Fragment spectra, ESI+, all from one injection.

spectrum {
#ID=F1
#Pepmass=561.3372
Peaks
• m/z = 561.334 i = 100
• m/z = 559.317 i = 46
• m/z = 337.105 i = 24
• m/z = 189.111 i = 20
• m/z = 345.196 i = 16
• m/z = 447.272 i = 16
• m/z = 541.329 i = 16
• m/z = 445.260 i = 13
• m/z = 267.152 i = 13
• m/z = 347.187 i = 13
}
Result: Neutral losses: HF to 541.329. It comes off at 5.3 min.

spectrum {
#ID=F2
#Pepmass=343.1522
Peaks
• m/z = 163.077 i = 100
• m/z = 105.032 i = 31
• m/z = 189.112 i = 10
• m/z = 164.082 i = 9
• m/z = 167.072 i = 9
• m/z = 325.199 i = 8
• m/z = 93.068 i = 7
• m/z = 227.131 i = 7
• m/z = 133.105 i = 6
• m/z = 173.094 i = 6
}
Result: Tentatively Di(propylene glycol) dibenzoate, CC(COCC(C)OC(=O)c1ccccc1)OC(=O)c1ccccc1 (C20H22O5, [M+H]+). It comes off at 5.4 min.
Structure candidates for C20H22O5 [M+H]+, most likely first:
Di(propylene glycol) dibenzoate, CC(COCC(C)OC(=O)c1ccccc1)OC(=O)c1ccccc1 0.63
2-(2-benzoyloxypropoxy)propyl benzoate, CC(COC(=O)c1ccccc1)OCC(C)OC(=O)c1ccccc1 0.08
3-(3-benzoyloxypropoxy)propyl benzoate, O=C(OCCCOCCCOC(=O)c1ccccc1)c1ccccc1 0.07
other 0.22
Peak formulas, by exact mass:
105.032 C7H5O+
163.077 C10H11O2+ (loss of C10H12O3)
189.112 C9H17O4+ (loss of C11H6O)

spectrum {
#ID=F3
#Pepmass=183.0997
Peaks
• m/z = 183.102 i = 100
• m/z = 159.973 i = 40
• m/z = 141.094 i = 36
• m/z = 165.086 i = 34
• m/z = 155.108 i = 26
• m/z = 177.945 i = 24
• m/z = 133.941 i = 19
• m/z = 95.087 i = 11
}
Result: Tentative composition C10H15O3+. This scan alone may not settle the call. It comes off at 5.4 min.

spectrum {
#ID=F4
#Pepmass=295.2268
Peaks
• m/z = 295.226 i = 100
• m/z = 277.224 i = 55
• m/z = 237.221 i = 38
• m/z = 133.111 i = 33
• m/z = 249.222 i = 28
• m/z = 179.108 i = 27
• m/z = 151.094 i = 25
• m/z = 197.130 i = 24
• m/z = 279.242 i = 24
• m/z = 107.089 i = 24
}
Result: The ion is C18H31O3+. This scan alone may not settle the call. Some main peaks are unassigned, so the spectrum may be mixed. It comes off at 5.4 min.

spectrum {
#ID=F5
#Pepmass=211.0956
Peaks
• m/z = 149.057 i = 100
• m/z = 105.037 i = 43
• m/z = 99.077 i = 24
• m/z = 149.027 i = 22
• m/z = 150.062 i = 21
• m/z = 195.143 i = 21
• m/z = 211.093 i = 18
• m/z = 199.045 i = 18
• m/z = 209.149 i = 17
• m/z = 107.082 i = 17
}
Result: The ion is C11H15O4+. This scan alone may not settle the call. Some main peaks are unassigned, so the spectrum may be mixed. It comes off at 5.4 min.

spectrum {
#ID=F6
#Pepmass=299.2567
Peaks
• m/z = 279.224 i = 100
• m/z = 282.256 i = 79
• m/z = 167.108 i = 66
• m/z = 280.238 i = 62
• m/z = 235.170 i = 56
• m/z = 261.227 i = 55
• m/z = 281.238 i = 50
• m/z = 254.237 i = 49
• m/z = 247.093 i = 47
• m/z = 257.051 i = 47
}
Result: Neutral losses: CH3NO to 254.237. It comes off at 5.5 min.

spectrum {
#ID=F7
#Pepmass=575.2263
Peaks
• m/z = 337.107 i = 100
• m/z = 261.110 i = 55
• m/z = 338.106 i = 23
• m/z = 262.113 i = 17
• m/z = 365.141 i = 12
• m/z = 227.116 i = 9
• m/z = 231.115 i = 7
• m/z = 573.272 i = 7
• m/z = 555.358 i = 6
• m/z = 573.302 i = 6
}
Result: Likely formula C31H36O9 ([M+Na]+, ion C31H36NaO9+). This scan alone may not settle the call. It comes off at 5.5 min.
Peak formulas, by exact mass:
365.141 C22H21O5+

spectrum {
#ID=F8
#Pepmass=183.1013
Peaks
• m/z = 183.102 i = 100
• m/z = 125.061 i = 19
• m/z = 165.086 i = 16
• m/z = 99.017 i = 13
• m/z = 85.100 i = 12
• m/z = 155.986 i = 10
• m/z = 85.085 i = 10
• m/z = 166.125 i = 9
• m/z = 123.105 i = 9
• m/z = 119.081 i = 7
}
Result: Tentative composition C10H15O3+. Possibly formed in the source. It comes off at 5.5 min.

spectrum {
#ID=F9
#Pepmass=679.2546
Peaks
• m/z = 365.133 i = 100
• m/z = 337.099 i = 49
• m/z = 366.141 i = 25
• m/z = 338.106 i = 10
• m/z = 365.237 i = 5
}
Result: Tentative composition C38H40NaO10+. Another ion of the same compound would help confirm this. It comes off at 5.5 min.

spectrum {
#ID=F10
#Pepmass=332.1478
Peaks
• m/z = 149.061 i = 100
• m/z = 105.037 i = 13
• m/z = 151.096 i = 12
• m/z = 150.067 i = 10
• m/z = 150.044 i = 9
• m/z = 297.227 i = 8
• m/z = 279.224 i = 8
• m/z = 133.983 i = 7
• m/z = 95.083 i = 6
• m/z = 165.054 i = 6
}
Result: Tentative composition C18H22NO5+. It comes off at 5.6 min.
Peak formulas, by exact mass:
149.061 C9H9O2+ (loss of C9H13NO3)
151.096 C6H15O4+ (loss of C12H7NO)
165.054 C9H9O3+ (loss of C9H13NO2)

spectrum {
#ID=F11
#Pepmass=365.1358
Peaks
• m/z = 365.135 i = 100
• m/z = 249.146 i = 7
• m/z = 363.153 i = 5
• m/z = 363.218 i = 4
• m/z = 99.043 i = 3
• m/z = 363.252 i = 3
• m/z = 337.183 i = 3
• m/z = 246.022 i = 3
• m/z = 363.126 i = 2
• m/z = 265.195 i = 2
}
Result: The ion is C20H22NaO5+. Another ion of the same compound would help confirm this. It comes off at 5.6 min.

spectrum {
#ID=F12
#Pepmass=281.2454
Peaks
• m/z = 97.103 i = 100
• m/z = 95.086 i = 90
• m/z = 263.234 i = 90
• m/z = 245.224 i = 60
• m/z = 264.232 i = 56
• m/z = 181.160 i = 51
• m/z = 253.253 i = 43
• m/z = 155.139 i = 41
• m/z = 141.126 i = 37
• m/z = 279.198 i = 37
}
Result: Neutral losses: H2O to 263.234, CO to 253.253, 2 H2O to 245.224. Tentative formulas, best first: C18H33O2+ (score 0.86, explains 55%). Assuming C18H33O2+: assigned ions: 263.234 C18H31O+, 253.253 C17H33O+, 245.224 C18H29+, 181.160 C12H21O+, 97.103 C7H13+, 95.086 C7H11+. It comes off at 5.6 min.

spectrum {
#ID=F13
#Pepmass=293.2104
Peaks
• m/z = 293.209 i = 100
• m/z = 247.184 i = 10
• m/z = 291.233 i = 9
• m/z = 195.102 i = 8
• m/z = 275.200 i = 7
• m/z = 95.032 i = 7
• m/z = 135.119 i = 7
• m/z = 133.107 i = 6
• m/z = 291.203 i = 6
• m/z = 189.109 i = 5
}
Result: Tentative composition C18H29O3+. This scan alone may not settle the call. It comes off at 5.6 min.

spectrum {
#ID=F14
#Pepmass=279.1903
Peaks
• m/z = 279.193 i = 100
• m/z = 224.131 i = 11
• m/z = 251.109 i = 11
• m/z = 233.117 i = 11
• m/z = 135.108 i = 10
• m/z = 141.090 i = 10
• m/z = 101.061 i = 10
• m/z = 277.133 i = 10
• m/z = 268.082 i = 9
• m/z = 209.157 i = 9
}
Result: Tentative composition C15H28NaO3+. Another ion of the same compound would help confirm this. It comes off at 5.6 min.

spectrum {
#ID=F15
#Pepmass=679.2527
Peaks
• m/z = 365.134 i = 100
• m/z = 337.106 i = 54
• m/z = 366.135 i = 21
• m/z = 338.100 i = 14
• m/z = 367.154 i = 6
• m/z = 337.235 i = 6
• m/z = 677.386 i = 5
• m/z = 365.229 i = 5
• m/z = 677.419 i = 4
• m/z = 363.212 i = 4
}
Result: Tentative composition C38H40NaO10+. Another ion of the same compound would help confirm this. It comes off at 5.6 min.

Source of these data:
Source: Homo sapiens
Acquired on: maXis
Clinical group: deceased
Extract: 80% methanol
Method: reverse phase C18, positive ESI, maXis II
Treatment: decomposition of donor body outdoors
Material: skin swab
Title: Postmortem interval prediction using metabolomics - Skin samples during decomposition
